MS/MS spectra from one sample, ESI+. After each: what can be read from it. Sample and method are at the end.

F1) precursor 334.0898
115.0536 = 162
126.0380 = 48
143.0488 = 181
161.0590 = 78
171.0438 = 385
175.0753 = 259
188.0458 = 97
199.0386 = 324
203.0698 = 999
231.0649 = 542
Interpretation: [M+Na]+ of C14H17NO7; a weak lead is Dhurrin, N#CC(OC1OC(CO)C(O)C(O)C1O)c1ccc(O)cc1 or something close to it. A better scan would help confirm this. tR 352 s.
Annotated peaks: 231.0649: C13H11O4+; 203.0698: C12H11O3+; 199.0386: C12H7O3+; 175.0753: C11H11O2+; 171.0438: C11H7O2+; 161.0590: C10H9O2+; 143.0488: C10H7O+; 115.0536: C9H7+
Candidates for C14H17NO7 [M+Na]+, with the chance of each: Dhurrin, N#CC(OC1OC(CO)C(O)C(O)C1O)c1ccc(O)cc1 0.60; p-Glucosyloxymandelonitrile, N#CC(O)c1ccc(OC2OC(CO)C(O)C(O)C2O)cc1 0.05; N#CC(OC1OC(CO)C(O)C(O)C1O)c1cccc(O)c1 0.03; none of these 0.32

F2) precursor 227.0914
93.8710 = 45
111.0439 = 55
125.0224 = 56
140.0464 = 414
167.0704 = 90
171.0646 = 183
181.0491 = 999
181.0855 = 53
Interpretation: [M+H]+ of C11H14O5; a weak lead is COc1cc(C(=O)CCO)cc(OC)c1O or something close to it. tR 354 s.
Annotated peaks: 181.0855: C10H13O3+ loss of CH2O2; 181.0491: C9H9O4+ loss of C2H6O; 171.0646: C8H11O4+ loss of C3H4O; 167.0704: C9H11O3+ loss of C2H4O2; 140.0464: C7H8O3+•; 125.0224: C6H5O3+; 111.0439: C6H7O2+
Candidates for C11H14O5 [M+H]+, with the chance of each: COc1cc(C(=O)CCO)cc(OC)c1O 0.30; 3-hydroxy-1-(3-hydroxy-4,5-dimethoxyphenyl)propan-1-one, COc1cc(C(=O)CCO)cc(O)c1OC 0.04; none of these 0.66

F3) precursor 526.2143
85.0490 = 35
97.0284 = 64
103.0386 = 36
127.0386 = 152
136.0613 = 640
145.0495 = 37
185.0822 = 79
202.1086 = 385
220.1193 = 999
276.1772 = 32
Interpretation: Best ion formula, uncertain: C22H32N5O10+. tR 357 s.
Annotated peaks: 220.1193: C10H14N5O+; 202.1086: C10H12N5+; 185.0822: C10H9N4+; 136.0613: C5H6N5+; 127.0386: C6H7O3+; 97.0284: C5H5O2+

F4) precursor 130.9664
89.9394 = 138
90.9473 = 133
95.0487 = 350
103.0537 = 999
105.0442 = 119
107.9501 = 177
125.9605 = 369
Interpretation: Reads as iron adduct ion (FeC2H5NO2+). tR 360 s.

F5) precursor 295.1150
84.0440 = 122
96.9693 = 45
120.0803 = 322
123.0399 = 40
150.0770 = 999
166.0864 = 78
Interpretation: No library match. Candidate ion formulas, none certain: C11H15N6O4+ (81% of fragment height). The first would be C11H14N6O4 as [M+H]+. Assuming C11H15N6O4+: fragment formulas: 150.0770 C6H8N5+, 123.0399 C2H7N2O4+, 120.0803 C8H10N+, 84.0440 C4H6NO+. tR 360 s.

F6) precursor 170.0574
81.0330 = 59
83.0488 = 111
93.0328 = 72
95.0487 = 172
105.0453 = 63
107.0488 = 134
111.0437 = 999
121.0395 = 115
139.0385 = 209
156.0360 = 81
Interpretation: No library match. Candidate ion formulas, none certain: C4H13NO4P+ (51% of fragment height). Small ions: 139.0385 C7H7O3+, 111.0437 C6H7O2+, 107.0488 C7H7O+, 95.0487 C6H7O+, 93.0328 C6H5O+, 81.0330 C5H5O+. tR 368 s.

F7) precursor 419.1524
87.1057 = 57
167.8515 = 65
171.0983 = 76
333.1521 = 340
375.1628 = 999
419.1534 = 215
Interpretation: Likely formula C16H28O11 ([M+Na]+, ion C16H28NaO11+). tR 377 s.

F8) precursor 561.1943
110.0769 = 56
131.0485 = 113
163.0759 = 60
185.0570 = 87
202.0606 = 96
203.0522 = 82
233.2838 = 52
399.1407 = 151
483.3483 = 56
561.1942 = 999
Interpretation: Best ion formula, uncertain: C26H34NaO12+. tR 382 s.
Annotated peaks: 561.1942: precursor; 399.1407: C20H24NaO7+; 203.0522: C6H12NaO6+; 185.0570: C10H10NaO2+; 131.0485: C9H7O+
Candidates for C26H34O12 [M+Na]+, with the chance of each: Diosbulbinoside F, COC(=O)C1CC(O)CC2C1=C(OC1OC(CO)C(O)C(O)C1O)CC1C(=O)OC(c3ccoc3)CC12C 0.12; none of these 0.88

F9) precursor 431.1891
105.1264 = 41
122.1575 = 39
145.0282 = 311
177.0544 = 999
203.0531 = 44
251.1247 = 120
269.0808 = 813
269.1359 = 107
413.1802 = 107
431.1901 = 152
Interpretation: Best ion formula, uncertain: C18H32NaO10+. tR 384 s.
Annotated peaks: 431.1901: precursor; 269.1359: C12H22NaO5+; 251.1247: C12H20NaO4+; 177.0544: C10H9O3+; 145.0282: C9H5O2+

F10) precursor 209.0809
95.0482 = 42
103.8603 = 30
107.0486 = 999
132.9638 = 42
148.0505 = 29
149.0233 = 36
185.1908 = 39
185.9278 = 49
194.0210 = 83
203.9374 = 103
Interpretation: Ion formula C11H13O4+; adduct and structure open. A better scan would help confirm this. tR 385 s.
Annotated peaks: 107.0486: C7H7O+; 95.0482: C6H7O+

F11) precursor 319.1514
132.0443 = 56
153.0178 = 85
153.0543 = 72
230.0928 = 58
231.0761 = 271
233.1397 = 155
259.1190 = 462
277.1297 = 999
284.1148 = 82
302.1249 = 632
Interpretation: Best ion formula, uncertain: C14H19N6O3+. tR 388 s.

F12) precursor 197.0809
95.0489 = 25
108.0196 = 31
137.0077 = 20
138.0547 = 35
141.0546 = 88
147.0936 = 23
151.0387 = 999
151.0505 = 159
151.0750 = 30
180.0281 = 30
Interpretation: Tentatively beta-Hydroxypropiovanillone, COc1cc(C(=O)CCO)ccc1O (C10H12O4, [M+H]+). tR 396 s.
Annotated peaks: 151.0387: C8H7O3+ loss of C2H6O; 141.0546: C7H9O3+ loss of C3H4O
Candidates for C10H12O4 [M+H]+, with the chance of each: beta-Hydroxypropiovanillone, COc1cc(C(=O)CCO)ccc1O 0.67; Ethyl vanillate, CCOC(=O)c1ccc(O)c(OC)c1 0.04; none of these 0.29

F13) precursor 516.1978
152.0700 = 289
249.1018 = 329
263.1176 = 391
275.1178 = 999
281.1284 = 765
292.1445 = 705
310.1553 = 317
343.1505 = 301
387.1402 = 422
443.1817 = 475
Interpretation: Likely formula C25H29N3O9 ([M+H]+, ion C25H30N3O9+). tR 399 s.
Annotated peaks: 387.1402: C19H21N3O6+•; 310.1553: C20H22O3+•; 281.1284: C17H17N2O2+; 275.1178: C18H15N2O+; 263.1176: C17H15N2O+; 249.1018: C16H13N2O+; 152.0700: C8H10NO2+
Candidates for C25H29N3O9 [M+H]+, with the chance of each: Cc1ncc(COC2OC(CO)C(O)C(O)C2O)c(C2NC(C(=O)O)Cc3c2[nH]c2ccccc32)c1O (in silico) 0.21; none of these 0.79

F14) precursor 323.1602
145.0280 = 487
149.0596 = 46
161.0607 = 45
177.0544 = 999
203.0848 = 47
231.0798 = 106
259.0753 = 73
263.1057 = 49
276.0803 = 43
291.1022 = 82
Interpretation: Likely formula C16H22N2O5 ([M+H]+, ion C16H23N2O5+). tR 403 s.
Annotated peaks: 177.0544: C10H9O3+; 149.0596: C9H9O2+; 145.0280: C9H5O2+

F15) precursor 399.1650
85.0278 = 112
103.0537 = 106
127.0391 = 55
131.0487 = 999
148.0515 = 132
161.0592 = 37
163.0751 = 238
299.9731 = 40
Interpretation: [M+H-H2O]+ of C19H28O10; a weak lead is COc1cc(C=CCO)ccc1OC(CO)COC1OC(CO)C(O)C(O)C1O or something close to it. tR 404 s.
Annotated peaks: 163.0751: C10H11O2+; 148.0515: C9H8O2+•; 131.0487: C9H7O+; 127.0391: C6H7O3+; 103.0537: C8H7+; 85.0278: C4H5O2+
Candidates for C19H28O10 [M+H-H2O]+, with the chance of each: COc1cc(C=CCO)ccc1OC(CO)COC1OC(CO)C(O)C(O)C1O 0.14; COc1cc(C=CCOC(CO)COC2OC(CO)C(O)C(O)C2O)ccc1O 0.04; none of these 0.82

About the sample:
Source: Sorghum bicolor
MS platform: Orbitrap Fusion
Sample: method: HSS T3 reversed-phase LC, positive ESI, Orbitrap Fusion; strain: accession PI29; material: root
Project: Sorghum Root Metabolomics
